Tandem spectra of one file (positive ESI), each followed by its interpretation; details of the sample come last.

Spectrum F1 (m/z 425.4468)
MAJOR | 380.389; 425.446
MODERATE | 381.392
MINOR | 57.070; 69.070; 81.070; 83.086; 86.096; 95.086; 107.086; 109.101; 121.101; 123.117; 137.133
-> Likely N-[3-(dimethylamino)propyl]docosanamide, CCCCCCCCCCCCCCCCCCCCCC(=O)NCCCN(C)C or a close isomer (C27H56N2O, [M+H]+). RT 563 s.
Structure candidates for C27H56N2O [M+H]+, most likely first: N-[3-(dimethylamino)propyl]docosanamide, CCCCCCCCCCCCCCCCCCCCCC(=O)NCCCN(C)C: 73% | none of these: 27%
Fragment ions: 69.070: C5H9+ | 81.070: C6H9+ | 83.086: C6H11+ | 95.086: C7H11+ | 109.101: C8H13+ | 380.389: C25H50NO+ (C2H7N lost) | 425.446: precursor

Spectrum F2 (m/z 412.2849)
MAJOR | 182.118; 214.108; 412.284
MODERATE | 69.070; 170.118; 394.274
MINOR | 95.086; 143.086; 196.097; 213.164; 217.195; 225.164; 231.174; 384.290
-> Ion formula C26H38NO3+; adduct and structure open. RT 565 s.
Fragment ions: 69.070: C5H9+ | 95.086: C7H11+ | 143.086: C11H11+ | 170.118: C9H16NO2+ | 182.118: C10H16NO2+ | 196.097: C10H14NO3+ | 213.164: C16H21+ | 217.195: C16H25+ | 225.164: C17H21+ | 231.174: C16H23O+ | 384.290: C25H38NO2+ (CO lost) | 394.274: C26H36NO2+ (H2O lost) | 412.284: precursor

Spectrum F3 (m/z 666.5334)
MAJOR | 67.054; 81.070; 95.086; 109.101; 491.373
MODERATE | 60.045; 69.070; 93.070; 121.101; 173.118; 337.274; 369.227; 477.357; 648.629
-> Low-mass fragments fit 173.118 C9H17O3+, 109.101 C8H13+, 95.086 C7H11+, 93.070 C7H9+, 81.070 C6H9+, 69.070 C5H9+, 67.054 C5H7+, 60.045 C2H6NO+. RT 567 s.

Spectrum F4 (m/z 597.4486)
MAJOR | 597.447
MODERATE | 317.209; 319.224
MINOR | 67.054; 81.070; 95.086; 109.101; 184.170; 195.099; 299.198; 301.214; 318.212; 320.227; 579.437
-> Likely formula C36H62O5 ([M+Na]+, ion C36H62NaO5+). RT 568 s.
Fragment ions: 67.054: C5H7+ | 81.070: C6H9+ | 95.086: C7H11+ | 109.101: C8H13+ | 195.099: C9H16NaO3+ | 299.198: C18H28NaO2+ | 301.214: C18H30NaO2+ | 317.209: C18H30NaO3+ | 319.224: C18H32NaO3+ | 597.447: precursor

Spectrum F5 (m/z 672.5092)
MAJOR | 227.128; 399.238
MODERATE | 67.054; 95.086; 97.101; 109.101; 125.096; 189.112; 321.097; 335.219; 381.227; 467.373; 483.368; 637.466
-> Low-mass fragments fit 125.096 C8H13O+, 109.101 C8H13+, 97.101 C7H13+, 95.086 C7H11+, 67.054 C5H7+. RT 568 s.

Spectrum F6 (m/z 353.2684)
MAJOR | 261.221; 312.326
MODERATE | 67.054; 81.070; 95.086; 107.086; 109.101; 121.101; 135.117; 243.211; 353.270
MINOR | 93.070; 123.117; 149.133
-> Ion formula C21H37O4+; adduct and structure open. RT 569 s.
Fragment ions: 67.054: C5H7+ | 81.070: C6H9+ | 93.070: C7H9+ | 95.086: C7H11+ | 107.086: C8H11+ | 109.101: C8H13+ | 135.117: C10H15+ | 149.133: C11H17+ | 243.211: C18H27+ | 261.221: C18H29O+ (C3H8O3 lost) | 353.270: precursor

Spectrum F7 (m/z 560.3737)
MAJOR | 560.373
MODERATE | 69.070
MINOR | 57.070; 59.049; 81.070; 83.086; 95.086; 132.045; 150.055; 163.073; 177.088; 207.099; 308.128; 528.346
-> Low-mass fragments fit 95.086 C7H11+, 83.086 C6H11+, 81.070 C6H9+, 69.070 C5H9+, 59.049 C3H7O+, 57.070 C4H9+. RT 570 s.

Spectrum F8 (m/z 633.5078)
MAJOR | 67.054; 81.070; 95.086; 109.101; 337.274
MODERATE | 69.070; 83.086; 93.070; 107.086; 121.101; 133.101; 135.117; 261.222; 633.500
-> Ion formula probably C39H69O6+. RT 570 s.
Fragment ions: 67.054: C5H7+ | 69.070: C5H9+ | 81.070: C6H9+ | 83.086: C6H11+ | 93.070: C7H9+ | 95.086: C7H11+ | 107.086: C8H11+ | 109.101: C8H13+ | 135.117: C10H15+ | 261.222: C18H29O+ | 337.274: C21H37O3+

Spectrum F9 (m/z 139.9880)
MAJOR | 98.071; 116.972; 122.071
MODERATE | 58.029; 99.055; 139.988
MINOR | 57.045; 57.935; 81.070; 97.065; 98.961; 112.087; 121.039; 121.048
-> No confident match or formula. RT 572 s.

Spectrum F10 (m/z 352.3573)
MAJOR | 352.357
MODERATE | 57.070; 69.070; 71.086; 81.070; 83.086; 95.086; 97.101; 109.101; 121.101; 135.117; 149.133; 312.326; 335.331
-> Likely formula C23H45NO ([M+H]+, ion C23H46NO+). Class: Fatty Acyls. RT 572 s.
Fragment ions: 57.070: C4H9+ | 69.070: C5H9+ | 71.086: C5H11+ | 81.070: C6H9+ | 83.086: C6H11+ | 95.086: C7H11+ | 97.101: C7H13+ | 109.101: C8H13+ | 135.117: C10H15+ | 149.133: C11H17+ | 312.326: C20H42NO+ (C3H4 lost) | 335.331: C23H43O+ (NH3 lost) | 352.357: precursor

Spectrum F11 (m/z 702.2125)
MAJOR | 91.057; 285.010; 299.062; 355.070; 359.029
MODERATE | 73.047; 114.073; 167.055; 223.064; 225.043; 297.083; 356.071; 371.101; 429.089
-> Likely siloxane background ion. RT 572 s.

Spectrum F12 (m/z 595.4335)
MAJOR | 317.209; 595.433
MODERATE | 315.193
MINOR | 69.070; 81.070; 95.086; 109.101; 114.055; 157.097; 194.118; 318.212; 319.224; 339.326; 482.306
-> Ion formula probably C36H60NaO5+. RT 574 s.
Fragment ions: 81.070: C6H9+ | 95.086: C7H11+ | 315.193: C18H28NaO3+ | 317.209: C18H30NaO3+ | 319.224: C18H32NaO3+ | 339.326: C22H43O2+ | 595.433: precursor

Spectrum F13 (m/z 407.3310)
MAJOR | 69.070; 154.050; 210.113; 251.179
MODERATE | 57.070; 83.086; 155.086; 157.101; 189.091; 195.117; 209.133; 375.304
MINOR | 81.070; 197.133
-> Ion formula probably C29H43O+. RT 574 s.
Structure candidates for C29H46O3 [M+H-2H2O]+, most likely first: COC1C=C2C(=CCC3(C)C2CCC3C(C)C=CC(C)C(C)C)C2(C)CCC(O)CC12O: 17% | none of these: 83%
Fragment ions: 57.070: C4H9+ | 69.070: C5H9+ | 81.070: C6H9+ | 83.086: C6H11+ | 155.086: C12H11+ | 157.101: C12H13+ | 195.117: C15H15+ | 197.133: C15H17+ | 209.133: C16H17+ | 251.179: C19H23+ | 375.304: C28H39+ (CH4O lost)

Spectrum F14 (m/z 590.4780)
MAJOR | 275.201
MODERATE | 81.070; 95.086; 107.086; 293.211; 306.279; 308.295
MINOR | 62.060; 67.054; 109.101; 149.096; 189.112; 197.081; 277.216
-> Ion formula probably C36H64NO5+. This scan alone may not settle the call. RT 575 s.
Fragment ions: 67.054: C5H7+ | 81.070: C6H9+ | 95.086: C7H11+ | 107.086: C8H11+ | 109.101: C8H13+ | 149.096: C10H13O+ | 189.112: C9H17O4+ | 197.081: C10H13O4+ | 275.201: C18H27O2+ | 277.216: C18H29O2+ | 293.211: C18H29O3+ | 306.279: C20H36NO+ | 308.295: C20H38NO+

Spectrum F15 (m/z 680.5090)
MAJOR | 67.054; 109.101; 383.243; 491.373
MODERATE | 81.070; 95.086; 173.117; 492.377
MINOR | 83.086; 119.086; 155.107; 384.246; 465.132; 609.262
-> Ion formula probably C39H70NO8+. RT 576 s.
Fragment ions: 67.054: C5H7+ | 81.070: C6H9+ | 83.086: C6H11+ | 95.086: C7H11+ | 109.101: C8H13+ | 119.086: C9H11+ | 155.107: C9H15O2+ | 173.117: C9H17O3+ | 383.243: C21H35O6+ | 491.373: C30H51O5+

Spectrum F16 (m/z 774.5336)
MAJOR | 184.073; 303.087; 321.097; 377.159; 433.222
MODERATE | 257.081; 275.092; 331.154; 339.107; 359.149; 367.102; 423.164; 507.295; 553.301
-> Unknown. RT 576 s.

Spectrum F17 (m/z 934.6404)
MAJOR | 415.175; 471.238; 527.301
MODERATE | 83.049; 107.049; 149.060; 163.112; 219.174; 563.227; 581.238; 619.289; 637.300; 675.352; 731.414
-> [M+NH4]+ of C56H84O10, probably CC(C)(C)c1cc(CCC(=O)OCC(CO)(COC(=O)CCc2cc(C(C)(C)C)c(O)c(C(C)(C)C)c2)COC(=O)CCc2cc(C(C)(C)C)c(O)c(C(C)(C)C)c2)cc(C(C)(C)C)c1O. RT 577 s.
Structure candidates for C56H84O10 [M+NH4]+, most likely first: CC(C)(C)c1cc(CCC(=O)OCC(CO)(COC(=O)CCc2cc(C(C)(C)C)c(O)c(C(C)(C)C)c2)COC(=O)CCc2cc(C(C)(C)C)c(O)c(C(C)(C)C)c2)cc(C(C)(C)C)c1O: 74% | none of these: 26%
Fragment ions: 83.049: C5H7O+ | 107.049: C7H7O+ hydroxybenzyl | 149.060: C9H9O2+ | 163.112: C11H15O+ | 219.174: C15H23O+ | 415.175: C23H27O7+ | 471.238: C27H35O7+ | 527.301: C31H43O7+ | 581.238: C32H37O10+ | 637.300: C36H45O10+

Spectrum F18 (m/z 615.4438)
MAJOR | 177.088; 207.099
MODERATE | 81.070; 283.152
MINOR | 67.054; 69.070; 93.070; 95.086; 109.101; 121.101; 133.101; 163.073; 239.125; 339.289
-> Ion formula probably C30H59N6O7+. RT 577 s.
Fragment ions: 67.054: C5H7+ | 69.070: C5H9+ | 81.070: C6H9+ | 93.070: C7H9+ | 95.086: C7H11+ | 109.101: C8H13+ | 163.073: C6H7N6+ | 177.088: C7H9N6+ | 207.099: C8H11N6O+ | 239.125: C9H15N6O2+ | 283.152: C11H19N6O3+ | 339.289: C21H39O3+

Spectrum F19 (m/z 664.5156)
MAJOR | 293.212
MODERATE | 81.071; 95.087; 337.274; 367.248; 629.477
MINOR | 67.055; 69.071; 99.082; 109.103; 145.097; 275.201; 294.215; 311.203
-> Likely formula C39H66O7 ([M+NH4]+, ion C39H70NO7+). RT 577 s.
Fragment ions: 275.201: C18H27O2+ | 293.212: C18H29O3+ | 337.274: C21H37O3+ | 367.248: C21H35O5+ | 629.477: C39H65O6+ (H2O + NH3 lost)

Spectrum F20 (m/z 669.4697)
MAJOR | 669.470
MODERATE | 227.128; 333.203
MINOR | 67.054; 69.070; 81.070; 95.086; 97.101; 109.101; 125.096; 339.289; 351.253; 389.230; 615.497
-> Likely formula C39H66O7 ([M+Na]+, ion C39H66NaO7+). Another ion of the same compound would help confirm this. RT 578 s.
Fragment ions: 67.054: C5H7+ | 69.070: C5H9+ | 81.070: C6H9+ | 95.086: C7H11+ | 97.101: C7H13+ | 109.101: C8H13+ | 125.096: C8H13O+ | 227.128: C12H19O4+ | 333.203: C18H30NaO4+ | 339.289: C21H39O3+ | 351.253: C21H35O4+ | 389.230: C21H34NaO5+ | 669.470: precursor

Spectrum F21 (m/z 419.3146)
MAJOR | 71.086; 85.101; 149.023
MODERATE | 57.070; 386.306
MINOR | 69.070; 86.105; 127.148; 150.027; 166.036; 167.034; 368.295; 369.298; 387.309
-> Likely formula C26H42O4 ([M+H]+, ion C26H43O4+). Class: Benzene and substituted derivatives. RT 578 s.
Structure candidates for C26H42O4 [M+H]+, most likely first: Diisononyl phthalate, CC(C)CCCCCCOC(=O)c1ccccc1C(=O)OCCCCCCC(C)C: 30% | Bis(3,5,5-trimethylhexyl) phthalate, CC(CCOC(=O)c1ccccc1C(=O)OCCC(C)CC(C)(C)C)CC(C)(C)C: 5% | bis(2,4-dimethylheptyl) benzene-1,2-dicarboxylate, CCCC(C)CC(C)COC(=O)c1ccccc1C(=O)OCC(C)CC(C)CCC: 3% | none of these: 62%
Fragment ions: 57.070: C4H9+ | 69.070: C5H9+ | 71.086: C5H11+ | 85.101: C6H13+ | 127.148: C9H19+ | 149.023: C8H5O3+ | 167.034: C8H7O4+

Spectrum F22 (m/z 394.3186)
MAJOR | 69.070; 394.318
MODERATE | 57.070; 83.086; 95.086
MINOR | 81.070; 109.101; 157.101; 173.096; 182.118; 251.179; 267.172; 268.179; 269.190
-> Ion formula probably C28H41O+. What was isolated is the M+1 isotope of that ion. RT 579 s.

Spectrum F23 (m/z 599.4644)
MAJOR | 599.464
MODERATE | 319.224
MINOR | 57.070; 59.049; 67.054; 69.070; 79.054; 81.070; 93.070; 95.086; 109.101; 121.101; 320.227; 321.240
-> Ion formula probably C36H64NaO5+. RT 579 s.
Fragment ions: 57.070: C4H9+ | 59.049: C3H7O+ | 67.054: C5H7+ | 69.070: C5H9+ | 79.054: C6H7+ | 81.070: C6H9+ | 93.070: C7H9+ | 95.086: C7H11+ | 109.101: C8H13+ | 319.224: C18H32NaO3+ | 321.240: C18H34NaO3+ | 599.464: precursor

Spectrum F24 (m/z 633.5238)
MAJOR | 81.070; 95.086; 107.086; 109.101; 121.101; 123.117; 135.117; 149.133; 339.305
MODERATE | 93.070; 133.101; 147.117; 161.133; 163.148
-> Ion formula probably C38H74KO4+. Another ion of the same compound would help confirm this. RT 580 s.
Fragment ions: 81.070: C6H9+ | 93.070: C7H9+ | 95.086: C7H11+ | 107.086: C8H11+ | 109.101: C8H13+ | 135.117: C10H15+ | 147.117: C11H15+ | 149.133: C11H17+ | 161.133: C12H17+ | 163.148: C12H19+ | 339.305: C25H39+

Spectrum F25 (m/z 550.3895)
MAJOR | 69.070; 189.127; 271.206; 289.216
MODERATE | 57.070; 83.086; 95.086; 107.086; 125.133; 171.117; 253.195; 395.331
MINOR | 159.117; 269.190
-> Ion formula probably C35H52NO4+. Another ion of the same compound would help confirm this. RT 580 s.
Fragment ions: 57.070: C4H9+ | 69.070: C5H9+ | 83.086: C6H11+ | 95.086: C7H11+ | 107.086: C8H11+ | 125.133: C9H17+ | 159.117: C12H15+ | 171.117: C13H15+ | 189.127: C13H17O+ | 253.195: C19H25+ | 269.190: C19H25O+ | 271.206: C19H27O+ | 289.216: C19H29O2+ | 395.331: C28H43O+

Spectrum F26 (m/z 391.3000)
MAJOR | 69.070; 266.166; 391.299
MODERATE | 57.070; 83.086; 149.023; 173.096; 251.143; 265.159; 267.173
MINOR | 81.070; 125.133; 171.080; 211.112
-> Tentative formulas, best first: C28H39O+ 0.82. If C28H39O+: fragments: 265.159 C19H21O+, 251.143 C18H19O+, 211.112 C15H15O+, 173.096 C12H13O+, 171.080 C12H11O+, 125.133 C9H17+, 83.086 C6H11+, 81.070 C6H9+, 69.070 C5H9+, 57.070 C4H9+. RT 580 s.

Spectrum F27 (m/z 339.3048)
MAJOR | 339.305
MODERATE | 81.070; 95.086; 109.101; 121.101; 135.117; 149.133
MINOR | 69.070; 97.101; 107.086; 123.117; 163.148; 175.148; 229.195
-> Ion formula probably C25H39+. RT 580 s.
Structure candidates for C25H42O2 [M+H-2H2O]+, most likely first: CC(=CCCC(C)C1CCC2(C)CC3(O)C(C)CCC3C(C)=CCC12)CO: 11% | CC(=CCCC(C)C1(O)CCC(C)=CCC=C(C)CCC=C(C)CC1)CO: 4% | none of these: 85%
Fragment ions: 69.070: C5H9+ | 81.070: C6H9+ | 95.086: C7H11+ | 97.101: C7H13+ | 107.086: C8H11+ | 109.101: C8H13+ | 135.117: C10H15+ | 149.133: C11H17+ | 163.148: C12H19+ | 175.148: C13H19+ | 229.195: C17H25+ | 339.305: precursor

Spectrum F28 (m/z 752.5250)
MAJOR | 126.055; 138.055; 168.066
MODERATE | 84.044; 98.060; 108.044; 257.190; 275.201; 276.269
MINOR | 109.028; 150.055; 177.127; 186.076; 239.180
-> Tentative formulas, best first: C49H70NO5+ 0.56; C42H75NO8P+ 0.08. If C49H70NO5+: peaks explained: 276.269 C19H34N+, 275.201 C18H27O2+, 257.190 C18H25O+, 239.180 C18H23+, 186.076 C8H12NO4+, 177.127 C12H17O+, 168.066 C8H10NO3+, 150.055 C8H8NO2+, 138.055 C7H8NO2+, 126.055 C6H8NO2+, 109.028 C6H5O2+, 108.044 C6H6NO+, 98.060 C5H8NO+, 84.044 C4H6NO+. RT 581 s.

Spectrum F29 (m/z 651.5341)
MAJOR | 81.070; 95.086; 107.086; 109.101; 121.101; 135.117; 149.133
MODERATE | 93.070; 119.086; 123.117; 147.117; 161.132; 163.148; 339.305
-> Low-mass fragments fit 163.148 C12H19+, 161.132 C12H17+, 149.133 C11H17+, 147.117 C11H15+, 135.117 C10H15+, 119.086 C9H11+, 109.101 C8H13+, 107.086 C8H11+, 95.086 C7H11+, 93.070 C7H9+, 81.070 C6H9+. RT 581 s.

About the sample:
Species: Alternaria
MS platform: Q Exactive
Sample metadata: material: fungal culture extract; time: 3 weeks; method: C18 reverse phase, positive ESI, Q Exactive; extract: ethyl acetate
Title: Chemical and Genetic Fungal Diversity
